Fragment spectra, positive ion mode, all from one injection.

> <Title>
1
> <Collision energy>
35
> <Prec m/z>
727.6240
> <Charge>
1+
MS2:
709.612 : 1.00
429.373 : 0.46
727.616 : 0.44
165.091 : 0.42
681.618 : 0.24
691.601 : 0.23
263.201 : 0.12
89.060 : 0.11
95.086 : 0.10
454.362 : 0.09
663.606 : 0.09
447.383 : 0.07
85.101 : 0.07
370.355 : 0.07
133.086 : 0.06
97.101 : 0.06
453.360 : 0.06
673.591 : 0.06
Ranked ion formulas (unconfirmed): C47H83O5+, score 0.84. If right, neutral C47H82O5, [M+H]+. If C47H83O5+: peaks explained: 709.612 C47H81O4+, 691.601 C47H79O3+, 681.618 C46H81O3+, 673.591 C47H77O2+, 663.606 C46H79O2+, 447.383 C29H51O3+, 429.373 C29H49O2+, 263.201 C17H27O2+, 165.091 C10H13O2+, 97.101 C7H13+, 95.086 C7H11+, 85.101 C6H13+. Losses from the precursor: H2O to 709.612, 2 H2O to 691.601, CH2O2 to 681.618. RT 9.3 min.

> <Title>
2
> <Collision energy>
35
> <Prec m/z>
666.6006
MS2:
89.059 : 1.00
133.085 : 0.89
311.294 : 0.52 C20H39O2+
603.591 : 0.44
264.268 : 0.37 C18H34N+
87.044 : 0.34 C4H7O2+
251.256 : 0.28
250.253 : 0.26 C17H32N+
243.932 : 0.20
547.524 : 0.19
469.936 : 0.18
119.046 : 0.16
92.007 : 0.16
Ion formula C41H80NO5+; adduct and structure open. This scan alone may not settle the call. (p = 0.95) The spectrum may be mixed. RT 9.2 min.

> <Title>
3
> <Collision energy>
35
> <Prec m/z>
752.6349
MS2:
479.373 : 1.00 C29H51O5+
453.357 : 0.66 C27H49O5+
227.200 : 0.48 C14H27O2+
577.517 : 0.47 C37H69O4+ loss of C8H17NO3
95.085 : 0.35 C7H11+
323.305 : 0.15
89.059 : 0.10
321.794 : 0.10
133.086 : 0.10
183.798 : 0.09
288.825 : 0.09
318.292 : 0.09
165.091 : 0.09 C10H13O2+
202.116 : 0.09
154.048 : 0.08
109.101 : 0.08 C8H13+
223.250 : 0.08
653.277 : 0.08
Tentative composition C45H86NO7+. RT 9.3 min.

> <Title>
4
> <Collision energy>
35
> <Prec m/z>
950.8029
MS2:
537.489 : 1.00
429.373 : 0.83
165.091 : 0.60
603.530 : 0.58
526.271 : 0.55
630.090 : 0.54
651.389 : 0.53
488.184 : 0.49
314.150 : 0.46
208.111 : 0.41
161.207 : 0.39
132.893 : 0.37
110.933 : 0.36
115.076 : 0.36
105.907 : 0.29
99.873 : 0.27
Tentative composition C57H108NO9+. This scan alone may not settle the call. RT 9.4 min.

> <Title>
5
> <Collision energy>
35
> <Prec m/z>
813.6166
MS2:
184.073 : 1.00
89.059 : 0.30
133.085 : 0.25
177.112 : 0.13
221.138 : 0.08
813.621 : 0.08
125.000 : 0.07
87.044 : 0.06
Low-mass fragments fit 89.059 C4H9O2+, 87.044 C4H7O2+. RT 9.2 min.

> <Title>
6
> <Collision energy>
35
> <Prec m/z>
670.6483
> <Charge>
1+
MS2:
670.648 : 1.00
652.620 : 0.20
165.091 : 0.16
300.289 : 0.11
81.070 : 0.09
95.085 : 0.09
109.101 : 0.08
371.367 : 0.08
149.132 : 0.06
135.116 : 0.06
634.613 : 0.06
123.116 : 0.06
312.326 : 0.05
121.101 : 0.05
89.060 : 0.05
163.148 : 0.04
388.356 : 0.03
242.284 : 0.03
Low-mass fragments fit 165.091 C10H13O2+, 163.148 C12H19+, 149.132 C11H17+, 135.116 C10H15+, 123.116 C9H15+, 121.101 C9H13+, 109.101 C8H13+, 95.085 C7H11+, 89.060 C4H9O2+, 81.070 C6H9+. RT 9.4 min.

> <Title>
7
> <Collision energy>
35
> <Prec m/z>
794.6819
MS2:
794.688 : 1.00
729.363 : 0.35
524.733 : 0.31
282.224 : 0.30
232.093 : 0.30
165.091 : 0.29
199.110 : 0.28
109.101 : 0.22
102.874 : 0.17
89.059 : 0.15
Tentative composition C48H92NO7+. This scan alone may not settle the call. RT 9.3 min.

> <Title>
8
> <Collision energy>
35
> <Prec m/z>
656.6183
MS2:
638.607 : 1.00 C40H80NO4+ loss of H2O
282.278 : 0.48 C18H36NO+
656.617 : 0.24 precursor
264.268 : 0.23 C18H34N+
620.596 : 0.16 C40H78NO3+ loss of 2 H2O
300.289 : 0.14 C18H38NO2+
265.252 : 0.06 C18H33O+
89.059 : 0.05
133.085 : 0.05
270.278 : 0.05 C17H36NO+
602.586 : 0.04 C40H76NO2+ loss of 3 H2O
252.268 : 0.04 C17H34N+
Tentatively the lipid Cer 40:0;O4 (C40H81NO5, [M+H]+). (p = 0.54). RT 9.3 min.

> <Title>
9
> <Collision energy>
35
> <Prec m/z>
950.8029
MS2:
603.535 : 1.00 C39H71O4+
493.388 : 0.62 C30H53O5+
133.085 : 0.50
533.421 : 0.48
695.737 : 0.37
306.277 : 0.36
165.090 : 0.36 C10H13O2+
276.898 : 0.36
533.274 : 0.36
348.681 : 0.35
234.220 : 0.34 C16H28N+
220.088 : 0.33 C16H12O+•
198.078 : 0.27
166.042 : 0.27
95.085 : 0.26 C7H11+
99.956 : 0.22
106.105 : 0.21
Tentative composition C57H108NO9+. Class: Glycerolipids. This scan alone may not settle the call. (p = 0.84). RT 9.2 min.

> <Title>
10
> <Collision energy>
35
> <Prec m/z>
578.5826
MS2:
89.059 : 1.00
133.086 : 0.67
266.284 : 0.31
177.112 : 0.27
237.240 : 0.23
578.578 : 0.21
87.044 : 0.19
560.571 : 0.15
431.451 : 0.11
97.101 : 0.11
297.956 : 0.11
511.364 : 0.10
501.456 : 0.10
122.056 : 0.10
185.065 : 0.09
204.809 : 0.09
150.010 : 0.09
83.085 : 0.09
Low-mass fragments fit 97.101 C7H13+, 89.059 C4H9O2+, 87.044 C4H7O2+, 83.085 C6H11+. The spectrum may be mixed. RT 9.3 min.

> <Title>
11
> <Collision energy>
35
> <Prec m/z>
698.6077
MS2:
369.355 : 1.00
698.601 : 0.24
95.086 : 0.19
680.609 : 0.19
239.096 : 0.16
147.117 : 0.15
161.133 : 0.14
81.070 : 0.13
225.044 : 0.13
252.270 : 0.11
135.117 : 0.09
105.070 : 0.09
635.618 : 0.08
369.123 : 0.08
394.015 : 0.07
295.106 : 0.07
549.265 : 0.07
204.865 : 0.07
Tentative composition C45H80NO4+. This scan alone may not settle the call. RT 9.2 min.

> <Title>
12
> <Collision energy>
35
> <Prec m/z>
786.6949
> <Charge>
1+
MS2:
723.628 : 1.00 C48H83O4+ loss of C2H9NO
358.321 : 0.67 C25H42O+•
705.616 : 0.23 C48H81O3+ loss of C2H11NO2
741.640 : 0.18 C48H85O5+ loss of C2H7N
165.090 : 0.16 C10H13O2+
786.688 : 0.11 precursor
427.321 : 0.10
184.073 : 0.06
388.286 : 0.06
299.062 : 0.06
606.618 : 0.06 C40H80NO2+ loss of C10H12O3
177.932 : 0.06
285.843 : 0.06
429.370 : 0.06 C29H49O2+
149.044 : 0.05 C5H9O5+
486.839 : 0.05
204.089 : 0.05
181.896 : 0.05
Ion formula C50H92NO5+; adduct and structure open. This scan alone may not settle the call. (p = 0.92). RT 9.3 min.

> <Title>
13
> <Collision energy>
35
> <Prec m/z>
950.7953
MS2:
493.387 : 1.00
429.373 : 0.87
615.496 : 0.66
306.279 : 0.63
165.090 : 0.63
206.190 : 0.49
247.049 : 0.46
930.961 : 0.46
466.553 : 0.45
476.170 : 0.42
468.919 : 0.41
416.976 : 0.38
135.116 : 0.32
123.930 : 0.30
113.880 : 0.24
Tentative composition C57H109NO7P+. This scan alone may not settle the call. RT 9.3 min.

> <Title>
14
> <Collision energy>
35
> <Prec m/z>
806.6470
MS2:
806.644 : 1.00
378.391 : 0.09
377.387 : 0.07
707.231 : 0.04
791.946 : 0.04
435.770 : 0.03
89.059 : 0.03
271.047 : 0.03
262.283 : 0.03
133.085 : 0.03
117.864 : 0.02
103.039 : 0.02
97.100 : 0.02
Ion formula C46H89NNaO8+; adduct and structure open. Another ion of the same compound would help confirm this. RT 9.3 min.

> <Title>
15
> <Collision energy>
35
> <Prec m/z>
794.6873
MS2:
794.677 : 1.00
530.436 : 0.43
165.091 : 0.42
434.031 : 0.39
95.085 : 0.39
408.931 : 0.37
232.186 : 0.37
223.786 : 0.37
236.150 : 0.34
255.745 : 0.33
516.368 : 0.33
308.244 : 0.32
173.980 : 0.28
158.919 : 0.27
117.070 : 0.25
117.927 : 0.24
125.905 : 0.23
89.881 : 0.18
Tentative composition C48H92NO7+. This scan alone may not settle the call. RT 9.3 min.

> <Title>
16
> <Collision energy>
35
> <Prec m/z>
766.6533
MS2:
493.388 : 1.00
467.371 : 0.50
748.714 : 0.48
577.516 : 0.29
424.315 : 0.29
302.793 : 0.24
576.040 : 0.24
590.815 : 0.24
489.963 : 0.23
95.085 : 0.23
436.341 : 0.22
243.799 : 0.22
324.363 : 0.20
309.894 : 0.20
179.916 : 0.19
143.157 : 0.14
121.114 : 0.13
Ion formula C46H88NO7+; adduct and structure open. This scan alone may not settle the call. RT 9.3 min.

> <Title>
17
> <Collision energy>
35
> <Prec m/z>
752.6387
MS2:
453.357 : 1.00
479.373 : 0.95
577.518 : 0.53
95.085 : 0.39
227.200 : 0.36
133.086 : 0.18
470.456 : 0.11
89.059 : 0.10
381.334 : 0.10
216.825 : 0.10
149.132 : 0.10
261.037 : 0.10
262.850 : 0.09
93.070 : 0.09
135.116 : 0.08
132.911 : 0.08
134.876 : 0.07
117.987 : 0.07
Low-mass fragments fit 149.132 C11H17+, 135.116 C10H15+, 95.085 C7H11+, 93.070 C7H9+, 89.059 C4H9O2+. RT 9.3 min.

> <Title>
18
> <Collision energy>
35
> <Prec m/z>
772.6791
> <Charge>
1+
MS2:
709.613 : 1.00 C47H81O4+ loss of C2H9NO
727.622 : 0.67 C47H83O5+ loss of C2H7N
429.373 : 0.46 C29H49O2+
165.091 : 0.36 C10H13O2+
681.617 : 0.28 C46H81O3+ loss of C3H9NO2
691.600 : 0.22 C47H79O3+ loss of C2H11NO2
89.059 : 0.19
755.583 : 0.15
133.086 : 0.14
525.468 : 0.13
431.314 : 0.12 C27H43O4+
177.112 : 0.11
235.205 : 0.11 C16H27O+
431.388 : 0.10 C29H51O2+
443.316 : 0.10
247.169 : 0.09 C16H23O2+
163.111 : 0.09 C11H15O+
413.304 : 0.09 C27H41O3+
Ion C49H90NO5+, likely [M+NH4]+ of C49H86O5; structure open. (p = 0.79). RT 9.3 min.

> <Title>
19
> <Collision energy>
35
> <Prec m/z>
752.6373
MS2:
227.200 : 1.00 C14H27O2+
453.358 : 0.61 C27H49O5+
479.372 : 0.50 C29H51O5+
563.503 : 0.24 C36H67O4+ loss of C9H19NO3
577.516 : 0.24 C37H69O4+ loss of C8H17NO3
89.059 : 0.23
95.085 : 0.22 C7H11+
589.366 : 0.21
663.679 : 0.21
599.313 : 0.21
323.303 : 0.21
451.977 : 0.20
133.086 : 0.20
198.900 : 0.19
227.211 : 0.18
192.863 : 0.16
109.101 : 0.15 C8H13+
108.878 : 0.13
Tentative composition C45H86NO7+. The spectrum may be mixed. RT 9.2 min.

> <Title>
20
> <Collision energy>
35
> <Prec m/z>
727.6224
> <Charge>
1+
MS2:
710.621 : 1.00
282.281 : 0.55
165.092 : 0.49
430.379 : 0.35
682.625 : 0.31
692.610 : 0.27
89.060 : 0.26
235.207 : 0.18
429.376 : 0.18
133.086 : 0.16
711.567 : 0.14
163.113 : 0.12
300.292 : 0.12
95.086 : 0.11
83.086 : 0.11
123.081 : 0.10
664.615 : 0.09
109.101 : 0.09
Low-mass fragments fit 109.101 C8H13+, 95.086 C7H11+, 89.060 C4H9O2+, 83.086 C6H11+. RT 9.3 min.

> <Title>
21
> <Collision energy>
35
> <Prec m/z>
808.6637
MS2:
509.383 : 1.00 C30H53O6+
227.127 : 0.52 C12H19O4+
773.626 : 0.36 C48H85O7+ loss of H2O + NH3
603.532 : 0.24 C39H71O4+
667.642 : 0.16
491.373 : 0.14 C30H51O5+
264.268 : 0.11 C18H34N+
189.111 : 0.11 C9H17O4+
411.441 : 0.09
171.102 : 0.09 C9H15O3+
400.357 : 0.09 C27H46NO+
554.488 : 0.09
334.998 : 0.09
226.077 : 0.09
109.101 : 0.08 C8H13+
95.085 : 0.08 C7H11+
143.041 : 0.07
125.095 : 0.07 C8H13O+
Tentative composition C48H90NO8+. RT 9.2 min.

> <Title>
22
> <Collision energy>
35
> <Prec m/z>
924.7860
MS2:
577.519 : 1.00 C37H69O4+
133.085 : 0.80
206.190 : 0.72 C14H24N+
95.085 : 0.62 C7H11+
359.861 : 0.51
633.509 : 0.50
797.958 : 0.45
197.081 : 0.42 C10H13O4+
292.876 : 0.41
204.834 : 0.40
129.019 : 0.38 C5H5O4+
170.823 : 0.37
109.101 : 0.28 C8H13+
105.899 : 0.26
Tentative composition C55H106NO9+. This scan alone may not settle the call. (p = 0.81). RT 9.2 min.

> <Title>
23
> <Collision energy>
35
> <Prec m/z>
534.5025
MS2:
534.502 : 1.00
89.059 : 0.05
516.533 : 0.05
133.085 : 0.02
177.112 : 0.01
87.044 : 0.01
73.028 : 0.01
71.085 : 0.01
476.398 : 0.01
Low-mass fragments fit 89.059 C4H9O2+, 87.044 C4H7O2+, 73.028 C3H5O2+, 71.085 C5H11+. RT 9.3 min.

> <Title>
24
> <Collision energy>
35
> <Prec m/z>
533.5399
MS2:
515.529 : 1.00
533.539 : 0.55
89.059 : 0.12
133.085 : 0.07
Ranked ion formulas (unconfirmed): C35H69N2O+, score 0.72. If right, neutral C35H68N2O, [M+H]+. Losses from the precursor: H2O to 515.529. The spectrum may be mixed. RT 9.3 min.

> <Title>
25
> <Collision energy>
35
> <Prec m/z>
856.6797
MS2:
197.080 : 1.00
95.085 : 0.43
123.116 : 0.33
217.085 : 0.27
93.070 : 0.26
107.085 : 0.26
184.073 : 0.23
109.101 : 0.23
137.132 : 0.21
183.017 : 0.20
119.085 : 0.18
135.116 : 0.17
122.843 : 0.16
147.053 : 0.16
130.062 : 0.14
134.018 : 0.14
Low-mass fragments fit 137.132 C10H17+, 135.116 C10H15+, 123.116 C9H15+, 119.085 C9H11+, 109.101 C8H13+, 107.085 C8H11+, 95.085 C7H11+, 93.070 C7H9+. RT 9.3 min.

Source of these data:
Organism: Homo sapiens
Instrument: Obitrap ID-X Tribrid
Method: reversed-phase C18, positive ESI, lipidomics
Decomposition stage: Skeletonised
Time: 219 days post-mortem
Clinical group: deceased body donor
Material: tibial bone
Project: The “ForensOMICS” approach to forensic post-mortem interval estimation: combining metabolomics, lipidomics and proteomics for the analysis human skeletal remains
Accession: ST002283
